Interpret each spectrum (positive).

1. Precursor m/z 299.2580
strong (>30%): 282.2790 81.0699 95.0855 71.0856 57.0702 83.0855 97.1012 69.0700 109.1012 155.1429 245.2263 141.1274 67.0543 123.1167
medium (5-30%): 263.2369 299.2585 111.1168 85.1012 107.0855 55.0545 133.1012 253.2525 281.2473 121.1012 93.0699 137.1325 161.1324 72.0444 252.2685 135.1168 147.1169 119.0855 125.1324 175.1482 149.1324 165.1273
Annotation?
Ion C18H35O3+, likely [M+H]+ of C18H34O3; structure open. Likely class: Fatty Acyls. Confidence 0.83. Retention time: 6.2 min.
Candidates for C18H34O3 [M+H]+, with the chance of each: 0.46 9-Oxooctadecanoic acid, CCCCCCCCCC(=O)CCCCCCCC(=O)O; 0.05 10-Oxooctadecanoic acid, CCCCCCCCC(=O)CCCCCCCCC(=O)O; 0.04 FA 18:1+1O, CCCCCCCCC1OC1CCCCCCCC(=O)O; 0.45 something else
Peaks: 55.0545: C4H7+; 57.0702: C4H9+; 67.0543: C5H7+; 69.0700: C5H9+; 71.0856: C5H11+; 81.0699: C6H9+; 83.0855: C6H11+; 85.1012: C6H13+; 93.0699: C7H9+; 95.0855: C7H11+; 97.1012: C7H13+; 107.0855: C8H11+; 109.1012: C8H13+; 111.1168: C8H15+; 119.0855: C9H11+; 121.1012: C9H13+; 123.1167: C9H15+; 125.1324: C9H17+; 133.1012: C10H13+; 135.1168: C10H15+; 137.1325: C10H17+; 141.1274: C9H17O+; 147.1169: C11H15+; 149.1324: C11H17+; 155.1429: C10H19O+; 161.1324: C12H17+; 245.2263: C18H29+; 253.2525: C17H33O+; 263.2369: C18H31O+; 281.2473: C18H33O2+; 299.2585: C18H35O3+ (precursor)

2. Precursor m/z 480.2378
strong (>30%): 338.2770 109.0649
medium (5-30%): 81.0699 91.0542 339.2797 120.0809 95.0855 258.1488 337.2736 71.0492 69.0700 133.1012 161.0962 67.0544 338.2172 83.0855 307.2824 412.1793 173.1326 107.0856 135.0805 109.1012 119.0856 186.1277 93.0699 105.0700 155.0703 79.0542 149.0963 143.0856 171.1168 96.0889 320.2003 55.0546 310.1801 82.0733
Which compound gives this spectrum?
Ion C28H34NO6+, likely [M+H]+ of C28H33NO6; structure open. A better scan would help confirm this. Confidence 0.75. Retention time: 6.1 min.
Peaks: 55.0546: C4H7+; 67.0544: C5H7+; 69.0700: C5H9+; 71.0492: C4H7O+; 79.0542: C6H7+; 81.0699: C6H9+; 83.0855: C6H11+; 91.0542: C7H7+; 93.0699: C7H9+; 95.0855: C7H11+; 105.0700: C8H9+; 107.0856: C8H11+; 109.0649: C7H9O+; 109.1012: C8H13+; 119.0856: C9H11+; 120.0809: C8H10N+; 133.1012: C10H13+; 135.0805: C9H11O+; 143.0856: C11H11+; 149.0963: C10H13O+; 155.0703: C8H11O3+; 161.0962: C11H13O+; 171.1168: C13H15+; 173.1326: C13H17+; 186.1277: C13H16N+; 258.1488: C16H20NO2+; 310.1801: C20H24NO2+; 320.2003: C22H26NO+

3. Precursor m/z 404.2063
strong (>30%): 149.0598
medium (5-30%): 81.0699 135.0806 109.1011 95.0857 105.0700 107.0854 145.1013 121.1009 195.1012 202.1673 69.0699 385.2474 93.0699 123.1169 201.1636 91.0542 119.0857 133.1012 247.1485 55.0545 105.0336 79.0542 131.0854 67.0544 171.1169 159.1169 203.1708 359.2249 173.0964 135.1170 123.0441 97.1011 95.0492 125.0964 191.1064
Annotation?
Ion C22H30NO6+, likely [M+NH4]+ of C22H26O6; structure open. Confidence 0.86. Retention time: 6.0 min.
Peaks: 55.0545: C4H7+; 67.0544: C5H7+; 69.0699: C5H9+; 79.0542: C6H7+; 81.0699: C6H9+; 91.0542: C7H7+; 93.0699: C7H9+; 95.0492: C6H7O+; 95.0857: C7H11+; 97.1011: C7H13+; 105.0336: C7H5O+; 105.0700: C8H9+; 107.0854: C8H11+; 109.1011: C8H13+; 119.0857: C9H11+; 121.1009: C9H13+; 123.0441: C7H7O2+; 123.1169: C9H15+; 125.0964: C8H13O+; 131.0854: C10H11+; 133.1012: C10H13+; 135.0806: C9H11O+; 135.1170: C10H15+; 145.1013: C11H13+; 149.0598: C9H9O2+; 159.1169: C12H15+; 171.1169: C13H15+; 173.0964: C12H13O+; 191.1064: C12H15O2+; 195.1012: C11H15O3+; 201.1636: C15H21+; 247.1485: C19H19+

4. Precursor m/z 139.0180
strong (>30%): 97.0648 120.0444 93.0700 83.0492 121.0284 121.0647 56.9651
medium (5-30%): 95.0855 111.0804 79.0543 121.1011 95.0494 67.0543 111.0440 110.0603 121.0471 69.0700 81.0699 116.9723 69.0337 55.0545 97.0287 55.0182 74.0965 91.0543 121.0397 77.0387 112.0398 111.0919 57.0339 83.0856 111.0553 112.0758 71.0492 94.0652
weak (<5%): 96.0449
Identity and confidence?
Probably not a sample metabolite as such: calcium adduct ion, CaC4H7N2O+. A better scan would help confirm this. Confidence 0.77. Retention time: 6.2 min.

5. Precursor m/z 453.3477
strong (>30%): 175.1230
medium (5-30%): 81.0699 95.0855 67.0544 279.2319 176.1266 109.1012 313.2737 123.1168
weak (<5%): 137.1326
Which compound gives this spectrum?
Ion formula probably C29H45N2O2+. Confidence 0.82. Retention time: 6.3 min.
Peaks: 67.0544: C5H7+; 81.0699: C6H9+; 95.0855: C7H11+; 109.1012: C8H13+; 123.1168: C9H15+; 137.1326: C10H17+; 175.1230: C11H15N2+; 279.2319: C18H31O2+

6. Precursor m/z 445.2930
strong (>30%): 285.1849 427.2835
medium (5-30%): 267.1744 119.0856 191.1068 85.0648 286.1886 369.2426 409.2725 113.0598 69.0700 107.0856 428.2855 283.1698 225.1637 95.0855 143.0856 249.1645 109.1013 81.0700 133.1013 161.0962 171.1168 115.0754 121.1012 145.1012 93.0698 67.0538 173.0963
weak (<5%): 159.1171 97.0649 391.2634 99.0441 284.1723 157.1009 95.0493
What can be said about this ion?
Ion C27H41O5+, likely [M+H]+ of C27H40O5; structure open. Likely class: Steroids and steroid derivatives. Confidence 0.81. Retention time: 6.3 min.
Peaks: 67.0538: C5H7+; 69.0700: C5H9+; 81.0700: C6H9+; 85.0648: C5H9O+; 93.0698: C7H9+; 95.0493: C6H7O+; 95.0855: C7H11+; 97.0649: C6H9O+; 99.0441: C5H7O2+; 107.0856: C8H11+; 109.1013: C8H13+; 113.0598: C6H9O2+; 115.0754: C6H11O2+; 119.0856: C9H11+; 121.1012: C9H13+; 133.1013: C10H13+; 143.0856: C11H11+; 145.1012: C11H13+; 157.1009: C12H13+; 159.1171: C12H15+; 161.0962: C11H13O+; 171.1168: C13H15+; 173.0963: C12H13O+; 191.1068: C12H15O2+; 225.1637: C17H21+; 267.1744: C19H23O+; 283.1698: C19H23O2+; 285.1849: C19H25O2+; 369.2426: C24H33O3+; 391.2634: C27H35O2+; 409.2725: C27H37O3+; 427.2835: C27H39O4+

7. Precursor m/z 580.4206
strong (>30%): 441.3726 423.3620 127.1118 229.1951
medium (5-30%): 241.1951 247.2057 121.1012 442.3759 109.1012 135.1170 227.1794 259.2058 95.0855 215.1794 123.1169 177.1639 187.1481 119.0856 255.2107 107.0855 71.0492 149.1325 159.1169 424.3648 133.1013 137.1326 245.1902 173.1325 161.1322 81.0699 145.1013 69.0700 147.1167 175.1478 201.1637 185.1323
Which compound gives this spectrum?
Ion formula probably C33H58NO7+. Confidence 0.63. Retention time: 6.1 min.
Peaks: 69.0700: C5H9+; 71.0492: C4H7O+; 81.0699: C6H9+; 95.0855: C7H11+; 107.0855: C8H11+; 109.1012: C8H13+; 119.0856: C9H11+; 121.1012: C9H13+; 123.1169: C9H15+; 127.1118: C8H15O+; 133.1013: C10H13+; 135.1170: C10H15+; 137.1326: C10H17+; 145.1013: C11H13+; 147.1167: C11H15+; 149.1325: C11H17+; 159.1169: C12H15+; 161.1322: C12H17+; 173.1325: C13H17+; 175.1478: C13H19+; 177.1639: C13H21+; 185.1323: C14H17+; 187.1481: C14H19+; 201.1637: C15H21+; 215.1794: C16H23+; 227.1794: C17H23+; 229.1951: C17H25+; 241.1951: C18H25+; 245.1902: C17H25O+; 247.2057: C17H27O+; 255.2107: C19H27+; 259.2058: C18H27O+; 423.3620: C30H47O+; 441.3726: C30H49O2+

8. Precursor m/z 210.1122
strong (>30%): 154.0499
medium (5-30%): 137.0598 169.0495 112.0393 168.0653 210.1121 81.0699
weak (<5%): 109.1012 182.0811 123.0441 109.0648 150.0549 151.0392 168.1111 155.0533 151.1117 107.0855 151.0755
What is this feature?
Ion C11H16NO3+, likely [M+H]+ of C11H15NO3; structure open. Confidence 0.80. Retention time: 6.2 min.
Peaks: 81.0699: C6H9+; 109.0648: C7H9O+; 109.1012: C8H13+; 112.0393: C5H6NO2+; 123.0441: C7H7O2+; 137.0598: C8H9O2+; 150.0549: C8H8NO2+; 151.0392: C8H7O3+; 154.0499: C7H8NO3+; 168.0653: C8H10NO3+; 182.0811: C9H12NO3+; 210.1121: C11H16NO3+ (precursor)

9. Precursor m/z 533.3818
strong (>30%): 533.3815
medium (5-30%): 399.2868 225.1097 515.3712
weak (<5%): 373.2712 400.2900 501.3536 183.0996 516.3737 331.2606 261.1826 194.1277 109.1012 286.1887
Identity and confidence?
Ion formula probably C30H54NaO6+. A better scan would help confirm this. Confidence 0.88. Retention time: 6.3 min.
Candidates for C30H54O6 [M+Na]+, with the chance of each: 0.08 CC(C)CCCC(C)(O)C1CCC(C)(C2CCC(C3(C)CCC(C4(C)CCC(C(C)(C)O)O4)O3)O2)O1 (in silico); 0.04 ekeberin D4, CC(=CCCC=C(C)CCC(O)C1(C)CCC(C(C)(C)O)O1)CCC(O)C1(C)CCC(C(C)(C)O)O1; 0.03 CC(CCCC(C)(O)C1CCC(C2(C)CCC(C3(C)CCC(C(C)(C)O)O3)O2)O1)CCC1OC1(C)C (in silico); 0.85 something else
Peaks: 109.1012: C8H13+; 183.0996: C8H16NaO3+; 225.1097: C10H18NaO4+; 261.1826: C15H26NaO2+; 331.2606: C20H36NaO2+; 373.2712: C22H38NaO3+; 399.2868: C24H40NaO3+; 501.3536: C29H50NaO5+; 515.3712: C30H52NaO5+; 533.3815: C30H54NaO6+ (precursor)

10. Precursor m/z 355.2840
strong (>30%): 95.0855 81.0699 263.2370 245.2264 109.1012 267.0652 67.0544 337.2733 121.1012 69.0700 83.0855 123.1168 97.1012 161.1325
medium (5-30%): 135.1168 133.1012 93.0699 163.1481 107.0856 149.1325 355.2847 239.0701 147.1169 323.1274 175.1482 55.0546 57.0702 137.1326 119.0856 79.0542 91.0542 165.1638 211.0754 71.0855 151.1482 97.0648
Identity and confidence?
Ion C21H39O4+, likely [M+H]+ of C21H38O4; structure open. Confidence 0.96. Retention time: 6.2 min.
Peaks: 55.0546: C4H7+; 57.0702: C4H9+; 67.0544: C5H7+; 69.0700: C5H9+; 71.0855: C5H11+; 79.0542: C6H7+; 81.0699: C6H9+; 83.0855: C6H11+; 91.0542: C7H7+; 93.0699: C7H9+; 95.0855: C7H11+; 97.0648: C6H9O+; 97.1012: C7H13+; 107.0856: C8H11+; 109.1012: C8H13+; 119.0856: C9H11+; 121.1012: C9H13+; 123.1168: C9H15+; 133.1012: C10H13+; 135.1168: C10H15+; 137.1326: C10H17+; 147.1169: C11H15+; 149.1325: C11H17+; 151.1482: C11H19+; 161.1325: C12H17+; 163.1481: C12H19+; 165.1638: C12H21+; 175.1482: C13H19+; 245.2264: C18H29+; 263.2370: C18H31O+; 337.2733: C21H37O3+; 355.2847: C21H39O4+ (precursor)

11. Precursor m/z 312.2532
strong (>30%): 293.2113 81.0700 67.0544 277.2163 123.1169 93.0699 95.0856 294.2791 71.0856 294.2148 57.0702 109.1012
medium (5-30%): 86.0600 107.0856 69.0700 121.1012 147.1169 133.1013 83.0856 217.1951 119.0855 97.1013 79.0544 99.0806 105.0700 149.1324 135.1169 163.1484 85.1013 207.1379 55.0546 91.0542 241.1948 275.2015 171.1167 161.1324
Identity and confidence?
The ion is C18H34NO3+. Confidence 1.00. Retention time: 6.3 min.
Peaks: 55.0546: C4H7+; 57.0702: C4H9+; 67.0544: C5H7+; 69.0700: C5H9+; 71.0856: C5H11+; 79.0544: C6H7+; 81.0700: C6H9+; 83.0856: C6H11+; 85.1013: C6H13+; 91.0542: C7H7+; 93.0699: C7H9+; 95.0856: C7H11+; 97.1013: C7H13+; 99.0806: C6H11O+; 105.0700: C8H9+; 107.0856: C8H11+; 109.1012: C8H13+; 119.0855: C9H11+; 121.1012: C9H13+; 123.1169: C9H15+; 133.1013: C10H13+; 135.1169: C10H15+; 147.1169: C11H15+; 149.1324: C11H17+; 161.1324: C12H17+; 163.1484: C12H19+; 171.1167: C13H15+; 217.1951: C16H25+; 241.1948: C18H25+; 277.2163: C18H29O2+

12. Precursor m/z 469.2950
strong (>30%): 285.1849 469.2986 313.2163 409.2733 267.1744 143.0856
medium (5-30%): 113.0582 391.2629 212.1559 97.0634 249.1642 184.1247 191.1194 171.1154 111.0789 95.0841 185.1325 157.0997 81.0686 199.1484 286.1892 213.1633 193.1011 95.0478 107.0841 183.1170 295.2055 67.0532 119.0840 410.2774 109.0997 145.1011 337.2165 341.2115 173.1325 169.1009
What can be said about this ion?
Losses from the precursor: C2H4O2 to 409.2733. By mass alone: 173.1325 C13H17+, 169.1009 C13H13+, 145.1011 C11H13+, 143.0856 C11H11+. Retention time: 6.0 min.

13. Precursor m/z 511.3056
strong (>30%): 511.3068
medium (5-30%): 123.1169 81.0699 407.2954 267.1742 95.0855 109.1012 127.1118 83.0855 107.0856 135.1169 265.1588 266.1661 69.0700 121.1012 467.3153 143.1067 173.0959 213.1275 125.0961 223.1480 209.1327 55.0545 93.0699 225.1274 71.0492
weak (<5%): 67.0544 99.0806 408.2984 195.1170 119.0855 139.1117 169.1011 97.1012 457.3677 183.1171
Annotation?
Ion formula probably C31H43O6+. This ion alone may not settle the call. Confidence 0.77. Retention time: 6.2 min.
Peaks: 55.0545: C4H7+; 67.0544: C5H7+; 69.0700: C5H9+; 71.0492: C4H7O+; 81.0699: C6H9+; 83.0855: C6H11+; 93.0699: C7H9+; 95.0855: C7H11+; 97.1012: C7H13+; 99.0806: C6H11O+; 107.0856: C8H11+; 109.1012: C8H13+; 119.0855: C9H11+; 121.1012: C9H13+; 123.1169: C9H15+; 125.0961: C8H13O+; 127.1118: C8H15O+; 135.1169: C10H15+; 139.1117: C9H15O+; 143.1067: C8H15O2+; 169.1011: C13H13+; 173.0959: C12H13O+; 183.1171: C14H15+; 195.1170: C15H15+; 209.1327: C16H17+; 213.1275: C15H17O+; 223.1480: C17H19+; 225.1274: C16H17O+; 265.1588: C19H21O+; 266.1661: C19H22O+•; 267.1742: C19H23O+; 407.2954: C28H39O2+; 467.3153: C30H43O4+; 511.3068: C31H43O6+ (precursor)

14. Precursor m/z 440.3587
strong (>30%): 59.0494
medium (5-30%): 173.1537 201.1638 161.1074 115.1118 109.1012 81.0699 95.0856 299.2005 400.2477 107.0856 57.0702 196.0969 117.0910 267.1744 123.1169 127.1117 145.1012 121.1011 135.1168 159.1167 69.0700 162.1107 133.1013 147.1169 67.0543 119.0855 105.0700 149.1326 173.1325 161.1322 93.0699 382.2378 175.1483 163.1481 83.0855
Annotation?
Ion C22H50NO7+, likely [M+NH4]+ of C22H46O7; structure open. Likely class: Organooxygen compounds. A better scan would help confirm this. Confidence 0.88. Retention time: 6.2 min.
Candidates for C22H46O7 [M+NH4]+, with the chance of each: 0.24 CCCCOCC(C)OCC(C)OCC(C)OCC(C)OCC(C)OCC(C)O; 0.14 CCCCOC(C)COC(C)COC(C)COC(C)COC(C)COC(C)CO; 0.03 CC(C)COC(C)COC(C)COC(C)COC(C)COC(C)COC(C)CO; 0.59 something else
Peaks: 57.0702: C4H9+; 59.0494: C3H7O+; 67.0543: C5H7+; 69.0700: C5H9+; 81.0699: C6H9+; 83.0855: C6H11+; 93.0699: C7H9+; 95.0856: C7H11+; 105.0700: C8H9+; 107.0856: C8H11+; 109.1012: C8H13+; 115.1118: C7H15O+; 117.0910: C6H13O2+; 119.0855: C9H11+; 121.1011: C9H13+; 123.1169: C9H15+; 127.1117: C8H15O+; 133.1013: C10H13+; 135.1168: C10H15+; 145.1012: C11H13+; 147.1169: C11H15+; 149.1326: C11H17+; 159.1167: C12H15+; 161.1322: C12H17+; 163.1481: C12H19+; 173.1325: C13H17+; 173.1537: C10H21O2+; 175.1483: C13H19+; 201.1638: C15H21+

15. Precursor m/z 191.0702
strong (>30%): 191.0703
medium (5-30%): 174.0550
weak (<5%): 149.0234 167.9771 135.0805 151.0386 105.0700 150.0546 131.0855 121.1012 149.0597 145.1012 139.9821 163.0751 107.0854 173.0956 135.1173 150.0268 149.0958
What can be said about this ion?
Probably not a sample metabolite as such: calcium adduct ion, CaC5H15N2O3+. Confidence 0.74. Retention time: 6.2 min.

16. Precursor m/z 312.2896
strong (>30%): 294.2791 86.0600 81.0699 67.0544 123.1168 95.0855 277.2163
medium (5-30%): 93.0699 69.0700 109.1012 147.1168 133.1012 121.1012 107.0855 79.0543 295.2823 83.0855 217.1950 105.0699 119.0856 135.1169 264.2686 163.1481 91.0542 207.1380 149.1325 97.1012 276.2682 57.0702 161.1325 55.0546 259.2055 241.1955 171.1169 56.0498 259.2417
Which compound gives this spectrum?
Tentatively the lipid SPB 19:2;O2 (C19H37NO2, [M+H]+). Confidence 0.85. Retention time: 6.1 min.
Peaks: 55.0546: C4H7+; 56.0498: C3H6N+; 57.0702: C4H9+; 67.0544: C5H7+; 69.0700: C5H9+; 79.0543: C6H7+; 81.0699: C6H9+; 83.0855: C6H11+; 86.0600: C4H8NO+; 91.0542: C7H7+; 93.0699: C7H9+; 95.0855: C7H11+; 97.1012: C7H13+; 105.0699: C8H9+; 107.0855: C8H11+; 109.1012: C8H13+; 119.0856: C9H11+; 121.1012: C9H13+; 123.1168: C9H15+; 133.1012: C10H13+; 135.1169: C10H15+; 147.1168: C11H15+; 149.1325: C11H17+; 161.1325: C12H17+; 163.1481: C12H19+; 217.1950: C16H25+; 259.2417: C19H31+; 264.2686: C18H34N+; 276.2682: C19H34N+; 294.2791: C19H36NO+

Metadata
Source: Alternaria
Acquired on: Q Exactive
Extract: ethyl acetate
Material: fungal culture extract
Time: 3 weeks
Method: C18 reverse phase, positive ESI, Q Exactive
Study: Chemical and Genetic Fungal Diversity
MassIVE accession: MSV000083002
